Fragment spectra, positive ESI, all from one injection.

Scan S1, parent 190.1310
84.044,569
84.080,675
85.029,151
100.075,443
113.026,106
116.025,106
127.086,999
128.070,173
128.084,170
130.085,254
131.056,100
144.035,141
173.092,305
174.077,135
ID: By mass alone: 84.080 C5H10N+. No confident formula. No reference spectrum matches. RT 0.9 min.

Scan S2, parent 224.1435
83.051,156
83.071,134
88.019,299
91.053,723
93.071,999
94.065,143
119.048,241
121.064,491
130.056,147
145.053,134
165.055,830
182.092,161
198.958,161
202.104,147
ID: By mass alone: 93.071 C7H9+, 83.051 C5H7O+. No confident formula. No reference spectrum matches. RT 1.0 min.

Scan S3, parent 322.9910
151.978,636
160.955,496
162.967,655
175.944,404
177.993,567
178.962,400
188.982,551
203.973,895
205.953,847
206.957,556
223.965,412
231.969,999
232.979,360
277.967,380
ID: Mass differences fit CH3NO to 277.967. No confident formula. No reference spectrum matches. RT 1.0 min.

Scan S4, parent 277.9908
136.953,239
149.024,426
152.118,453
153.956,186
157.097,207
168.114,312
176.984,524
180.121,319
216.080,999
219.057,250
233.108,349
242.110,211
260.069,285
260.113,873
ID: No confident formula. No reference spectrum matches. RT 1.1 min.

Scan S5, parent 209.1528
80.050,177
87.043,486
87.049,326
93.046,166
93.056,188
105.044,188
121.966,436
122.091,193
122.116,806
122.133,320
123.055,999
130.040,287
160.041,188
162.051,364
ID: By mass alone: 87.043 C4H7O2+. No confident formula. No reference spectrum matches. RT 1.1 min.

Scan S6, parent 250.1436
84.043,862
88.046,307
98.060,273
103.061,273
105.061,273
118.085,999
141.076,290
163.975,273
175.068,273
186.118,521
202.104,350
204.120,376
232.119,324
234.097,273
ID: By mass alone: 118.085 C5H12NO2+. No confident formula. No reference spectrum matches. RT 1.1 min.

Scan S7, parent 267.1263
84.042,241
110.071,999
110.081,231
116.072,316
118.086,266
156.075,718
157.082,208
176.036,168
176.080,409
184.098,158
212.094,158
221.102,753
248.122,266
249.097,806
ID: By mass alone: 116.072 C5H10NO2+. No confident formula. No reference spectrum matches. RT 1.1 min.

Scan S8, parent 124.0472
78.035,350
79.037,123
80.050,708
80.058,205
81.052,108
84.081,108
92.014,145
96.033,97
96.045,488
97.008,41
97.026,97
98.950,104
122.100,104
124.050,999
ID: No confident formula. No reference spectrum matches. RT 1.2 min.

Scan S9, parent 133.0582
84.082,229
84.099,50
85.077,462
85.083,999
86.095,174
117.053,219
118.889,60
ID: By mass alone: 84.082 C5H10N+. No confident formula. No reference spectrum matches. RT 1.2 min.

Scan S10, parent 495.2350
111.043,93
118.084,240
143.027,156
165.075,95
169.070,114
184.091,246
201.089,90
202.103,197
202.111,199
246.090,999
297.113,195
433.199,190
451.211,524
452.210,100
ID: Candidate ion formulas, none certain: C28H35N2O4S+, score 0.11. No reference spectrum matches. RT 1.2 min.

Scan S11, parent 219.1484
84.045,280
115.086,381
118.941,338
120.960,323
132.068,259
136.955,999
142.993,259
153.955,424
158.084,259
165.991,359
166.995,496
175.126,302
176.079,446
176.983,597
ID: By mass alone: 115.086 C5H11N2O+, 84.045 C4H6NO+. No confident formula. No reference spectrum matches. RT 1.3 min.

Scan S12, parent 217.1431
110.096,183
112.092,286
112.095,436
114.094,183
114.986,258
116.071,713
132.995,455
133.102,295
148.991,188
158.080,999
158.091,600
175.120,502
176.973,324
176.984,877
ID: No confident formula. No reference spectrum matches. RT 1.3 min.

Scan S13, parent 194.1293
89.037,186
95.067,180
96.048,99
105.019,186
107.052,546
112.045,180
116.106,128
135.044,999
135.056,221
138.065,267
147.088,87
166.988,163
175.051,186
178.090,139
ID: Mass differences fit C4H8 to 138.065, C3H9N to 135.056. No confident formula. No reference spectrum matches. RT 1.5 min.

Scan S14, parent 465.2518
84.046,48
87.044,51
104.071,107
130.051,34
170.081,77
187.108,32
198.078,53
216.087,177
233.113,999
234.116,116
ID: By mass alone: 104.071 C4H10NO2+, 87.044 C4H7O2+. No confident formula. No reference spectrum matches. RT 1.5 min.

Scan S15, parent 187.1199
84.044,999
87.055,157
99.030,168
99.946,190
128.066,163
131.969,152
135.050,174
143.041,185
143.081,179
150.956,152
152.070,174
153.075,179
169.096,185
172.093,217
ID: By mass alone: 87.055 C3H7N2O+. No confident formula. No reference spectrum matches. RT 1.5 min.

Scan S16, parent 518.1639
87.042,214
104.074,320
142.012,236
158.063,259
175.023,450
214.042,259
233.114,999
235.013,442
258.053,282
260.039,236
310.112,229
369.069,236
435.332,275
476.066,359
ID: By mass alone: 142.012 C5H4NO4+. No confident formula. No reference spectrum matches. RT 1.6 min.

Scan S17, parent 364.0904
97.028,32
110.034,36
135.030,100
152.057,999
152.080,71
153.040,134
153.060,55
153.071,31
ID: No confident formula. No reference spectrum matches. RT 1.6 min.

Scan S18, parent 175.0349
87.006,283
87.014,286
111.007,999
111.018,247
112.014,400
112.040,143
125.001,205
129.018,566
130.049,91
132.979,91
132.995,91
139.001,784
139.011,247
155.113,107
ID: Mass differences fit 2 H2O to 139.011, CH2O2 + H2O to 111.018. By mass alone: 112.040 C5H6NO2+, 111.018 C4H3N2O2+, 87.006 C3H3O3+. No confident formula. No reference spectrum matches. RT 1.6 min.

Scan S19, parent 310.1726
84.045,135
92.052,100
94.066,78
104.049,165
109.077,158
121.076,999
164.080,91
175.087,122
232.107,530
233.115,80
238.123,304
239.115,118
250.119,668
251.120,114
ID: By mass alone: 109.077 C6H9N2+, 94.066 C6H8N+, 84.045 C4H6NO+. No confident formula. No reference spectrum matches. RT 1.7 min.

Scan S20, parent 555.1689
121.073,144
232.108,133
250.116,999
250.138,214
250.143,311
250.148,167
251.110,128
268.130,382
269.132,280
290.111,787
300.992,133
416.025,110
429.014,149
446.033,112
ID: No confident formula. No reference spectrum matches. RT 1.8 min.

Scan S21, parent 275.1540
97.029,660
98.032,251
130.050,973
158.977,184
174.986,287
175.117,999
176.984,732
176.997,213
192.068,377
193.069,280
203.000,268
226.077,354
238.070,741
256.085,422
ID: No confident formula. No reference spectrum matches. RT 1.8 min.

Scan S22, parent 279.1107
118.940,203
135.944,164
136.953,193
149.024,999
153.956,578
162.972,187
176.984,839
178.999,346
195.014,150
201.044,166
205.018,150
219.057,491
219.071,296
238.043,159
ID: No confident formula. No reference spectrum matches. RT 2.0 min.

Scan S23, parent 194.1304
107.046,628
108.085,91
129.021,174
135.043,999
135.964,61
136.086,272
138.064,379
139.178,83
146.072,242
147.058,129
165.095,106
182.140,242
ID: Ion formula probably C10H16N3O+. The call may need more than this one scan. RT 2.0 min.

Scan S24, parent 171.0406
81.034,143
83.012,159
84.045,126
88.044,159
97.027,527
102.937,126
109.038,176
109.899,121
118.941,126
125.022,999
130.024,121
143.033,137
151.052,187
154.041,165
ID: Candidate ion formulas, none certain: C6H7N2O4+, score 0.64. If right, neutral C6H6N2O4, [M+H]+. Under C6H7N2O4+: main product ions: 109.038 C5H5N2O+, 97.027 C5H5O2+, 84.045 C4H6NO+, 83.012 C4H3O2+, 81.034 C5H5O+. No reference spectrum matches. RT 2.1 min.

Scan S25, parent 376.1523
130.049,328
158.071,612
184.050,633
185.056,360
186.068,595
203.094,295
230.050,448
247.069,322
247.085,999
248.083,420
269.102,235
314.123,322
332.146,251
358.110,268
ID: Candidate ion formulas, none certain: C18H22N3O6+, score 0.37. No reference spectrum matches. RT 2.2 min.

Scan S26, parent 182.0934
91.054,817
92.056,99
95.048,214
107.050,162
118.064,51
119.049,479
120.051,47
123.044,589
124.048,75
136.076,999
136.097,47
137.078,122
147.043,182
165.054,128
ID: Candidate ion formulas, none certain: C8H12N3O2+, score 0.32. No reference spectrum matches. RT 2.3 min.

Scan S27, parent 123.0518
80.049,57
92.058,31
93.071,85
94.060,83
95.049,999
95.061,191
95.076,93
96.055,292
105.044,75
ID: No confident formula. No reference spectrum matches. RT 2.4 min.

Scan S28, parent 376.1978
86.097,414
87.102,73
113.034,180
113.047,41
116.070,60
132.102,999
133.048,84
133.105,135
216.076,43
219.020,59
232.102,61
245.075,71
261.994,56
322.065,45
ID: By mass alone: 116.070 C5H10NO2+, 86.097 C5H12N+. No confident formula. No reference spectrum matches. RT 2.5 min.

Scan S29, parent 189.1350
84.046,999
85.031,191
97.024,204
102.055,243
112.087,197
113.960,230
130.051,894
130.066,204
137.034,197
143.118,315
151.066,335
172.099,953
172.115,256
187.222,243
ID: By mass alone: 102.055 C4H8NO2+, 84.046 C4H6NO+. No confident formula. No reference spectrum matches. RT 2.6 min.
